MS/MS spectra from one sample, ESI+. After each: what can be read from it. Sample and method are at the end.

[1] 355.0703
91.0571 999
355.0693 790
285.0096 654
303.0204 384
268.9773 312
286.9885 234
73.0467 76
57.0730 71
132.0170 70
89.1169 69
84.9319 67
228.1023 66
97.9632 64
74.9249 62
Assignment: Reads as siloxane background ion. Retention time: 0.4 min.

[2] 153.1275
153.1272 999 C10H17O+ (precursor)
97.0639 92 C6H9O+ (loss of C4H8)
109.1005 86 C8H13+ (loss of C2H4O)
147.0072 56
66.0369 53
59.9188 53
Assignment: Likely formula C10H16O ([M+H]+, ion C10H17O+). Retention time: 0.4 min.
Candidates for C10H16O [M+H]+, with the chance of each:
  0.37 Pinanone, CC1C(=O)CC2CC1C2(C)C
  0.04 4-tert-butylcyclohex-3-en-1-one, CC(C)(C)C1=CCC(=O)CC1
  0.59 not listed

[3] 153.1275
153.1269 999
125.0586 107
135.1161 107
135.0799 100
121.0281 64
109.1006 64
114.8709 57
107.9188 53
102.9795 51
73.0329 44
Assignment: The ion is C10H17O+. Retention time: 0.5 min.

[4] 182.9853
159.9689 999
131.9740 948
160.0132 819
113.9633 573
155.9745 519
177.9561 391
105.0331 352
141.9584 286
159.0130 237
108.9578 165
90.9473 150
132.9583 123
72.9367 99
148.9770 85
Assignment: Reads as inorganic or metal-containing ion. Retention time: 0.7 min.

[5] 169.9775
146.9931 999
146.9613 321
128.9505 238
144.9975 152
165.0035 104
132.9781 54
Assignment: Reads as inorganic or metal-containing ion. A better scan would help confirm this. Retention time: 0.7 min.

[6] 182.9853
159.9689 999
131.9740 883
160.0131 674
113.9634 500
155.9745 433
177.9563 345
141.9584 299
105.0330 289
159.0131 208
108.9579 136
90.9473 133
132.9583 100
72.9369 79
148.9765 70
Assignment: Reads as inorganic or metal-containing ion. Retention time: 0.7 min.

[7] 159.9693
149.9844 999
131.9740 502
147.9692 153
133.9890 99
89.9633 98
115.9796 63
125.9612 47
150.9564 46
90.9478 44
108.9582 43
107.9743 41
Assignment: Reads as inorganic or metal-containing ion. Retention time: 0.8 min.

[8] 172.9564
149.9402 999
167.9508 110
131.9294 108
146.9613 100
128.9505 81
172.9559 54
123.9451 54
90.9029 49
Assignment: Reads as inorganic or metal-containing ion. Retention time: 0.9 min.

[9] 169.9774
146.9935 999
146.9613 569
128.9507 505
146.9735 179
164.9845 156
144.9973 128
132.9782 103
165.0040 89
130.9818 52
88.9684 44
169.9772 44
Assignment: Reads as inorganic or metal-containing ion. A better scan would help confirm this. Retention time: 0.9 min.

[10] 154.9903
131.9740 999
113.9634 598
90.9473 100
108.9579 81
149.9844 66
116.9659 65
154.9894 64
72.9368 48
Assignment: Reads as inorganic or metal-containing ion. Retention time: 0.9 min.

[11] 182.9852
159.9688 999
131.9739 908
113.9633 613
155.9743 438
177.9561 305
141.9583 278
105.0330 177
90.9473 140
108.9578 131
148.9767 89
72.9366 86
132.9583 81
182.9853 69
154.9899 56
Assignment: Reads as inorganic or metal-containing ion. Retention time: 0.9 min.

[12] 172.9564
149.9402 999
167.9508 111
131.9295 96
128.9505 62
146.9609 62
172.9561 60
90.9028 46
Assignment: Reads as inorganic or metal-containing ion. Retention time: 1.0 min.

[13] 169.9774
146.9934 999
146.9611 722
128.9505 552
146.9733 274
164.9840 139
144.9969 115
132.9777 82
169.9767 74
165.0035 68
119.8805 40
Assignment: Reads as inorganic or metal-containing ion. A better scan would help confirm this. Retention time: 1.0 min.

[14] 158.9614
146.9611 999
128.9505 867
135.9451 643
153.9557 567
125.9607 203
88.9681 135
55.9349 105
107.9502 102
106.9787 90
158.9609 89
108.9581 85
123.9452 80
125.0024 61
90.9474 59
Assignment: Reads as inorganic or metal-containing ion. Retention time: 1.0 min.

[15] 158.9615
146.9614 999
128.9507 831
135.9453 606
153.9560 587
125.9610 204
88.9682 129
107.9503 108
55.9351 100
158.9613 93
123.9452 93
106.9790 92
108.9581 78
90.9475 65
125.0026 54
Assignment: Reads as inorganic or metal-containing ion. Retention time: 1.0 min.

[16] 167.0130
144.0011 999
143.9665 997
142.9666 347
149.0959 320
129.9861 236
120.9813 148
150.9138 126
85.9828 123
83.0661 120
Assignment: Reads as inorganic or metal-containing ion. A better scan would help confirm this. Retention time: 1.0 min.

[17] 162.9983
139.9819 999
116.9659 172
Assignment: Reads as inorganic or metal-containing ion. Retention time: 1.1 min.

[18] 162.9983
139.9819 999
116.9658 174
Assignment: Reads as inorganic or metal-containing ion. Retention time: 1.1 min.

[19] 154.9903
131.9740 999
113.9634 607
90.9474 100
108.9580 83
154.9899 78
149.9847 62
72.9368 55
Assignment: Reads as inorganic or metal-containing ion. Retention time: 1.1 min.

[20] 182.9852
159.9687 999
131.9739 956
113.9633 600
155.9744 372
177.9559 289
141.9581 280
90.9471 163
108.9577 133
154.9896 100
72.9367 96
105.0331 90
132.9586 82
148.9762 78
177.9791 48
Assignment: Reads as inorganic or metal-containing ion. Retention time: 1.1 min.

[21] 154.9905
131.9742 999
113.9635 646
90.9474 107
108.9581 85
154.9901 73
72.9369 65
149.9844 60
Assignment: Reads as inorganic or metal-containing ion. Retention time: 1.2 min.

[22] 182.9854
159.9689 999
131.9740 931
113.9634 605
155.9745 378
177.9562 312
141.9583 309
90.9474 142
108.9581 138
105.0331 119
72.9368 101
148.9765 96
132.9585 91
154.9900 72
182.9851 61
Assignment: Reads as inorganic or metal-containing ion. Retention time: 1.2 min.

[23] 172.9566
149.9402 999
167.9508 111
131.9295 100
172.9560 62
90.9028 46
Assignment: Reads as inorganic or metal-containing ion. Retention time: 1.2 min.

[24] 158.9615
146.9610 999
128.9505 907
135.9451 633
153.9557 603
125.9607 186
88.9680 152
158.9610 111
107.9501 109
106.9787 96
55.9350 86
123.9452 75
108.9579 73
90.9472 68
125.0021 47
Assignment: Reads as inorganic or metal-containing ion. Retention time: 1.2 min.

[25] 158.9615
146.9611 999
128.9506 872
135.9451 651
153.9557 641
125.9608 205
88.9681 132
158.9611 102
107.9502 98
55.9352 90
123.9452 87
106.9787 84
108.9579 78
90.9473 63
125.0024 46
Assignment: Reads as inorganic or metal-containing ion. Retention time: 1.2 min.

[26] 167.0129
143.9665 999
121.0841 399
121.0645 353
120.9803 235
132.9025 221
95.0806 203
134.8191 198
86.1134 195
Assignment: Reads as inorganic or metal-containing ion. A better scan would help confirm this. Retention time: 1.3 min.

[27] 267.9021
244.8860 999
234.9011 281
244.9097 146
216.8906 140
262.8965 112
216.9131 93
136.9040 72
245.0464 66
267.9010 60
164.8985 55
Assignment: Reads as inorganic or metal-containing ion. Retention time: 1.3 min.

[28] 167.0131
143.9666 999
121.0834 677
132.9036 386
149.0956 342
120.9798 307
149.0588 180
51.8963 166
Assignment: Reads as inorganic or metal-containing ion. Retention time: 1.3 min.

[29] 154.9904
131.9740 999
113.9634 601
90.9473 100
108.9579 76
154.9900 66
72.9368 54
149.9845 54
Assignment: Reads as inorganic or metal-containing ion. Retention time: 1.3 min.

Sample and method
Mass spectrometer: LTQ Orbitrap Elite
Run details: run type: blank
Title: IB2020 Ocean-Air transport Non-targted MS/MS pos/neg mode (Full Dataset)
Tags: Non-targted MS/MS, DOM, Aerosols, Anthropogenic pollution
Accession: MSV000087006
